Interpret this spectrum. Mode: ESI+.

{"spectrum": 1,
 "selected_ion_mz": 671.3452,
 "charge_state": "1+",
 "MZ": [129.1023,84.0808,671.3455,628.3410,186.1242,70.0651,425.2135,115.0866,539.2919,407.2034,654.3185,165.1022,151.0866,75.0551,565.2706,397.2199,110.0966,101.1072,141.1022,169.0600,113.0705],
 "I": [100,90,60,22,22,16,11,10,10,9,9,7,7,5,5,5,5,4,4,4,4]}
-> Neutral losses: HNCO to 628.3410. Small ions: 165.1022 C9H13N2O+, 151.0866 C8H11N2O+, 129.1023 C6H13N2O+, 115.0866 C5H11N2O+, 84.0808 C5H10N+, 70.0651 C4H8N+. Often a marker: 84.0808 (lysine or pipecolate immonium), 70.0651 (proline immonium); isomers are possible. Formula candidates: C38H47N4O7+ (score 0.34, explains 92%). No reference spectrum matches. Elutes at 1.1 min.

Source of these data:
Sample origin: Homo sapiens
MS platform: Q Exactive
Treatment: before Trikafta
Clinical group: cystic fibrosis
Project: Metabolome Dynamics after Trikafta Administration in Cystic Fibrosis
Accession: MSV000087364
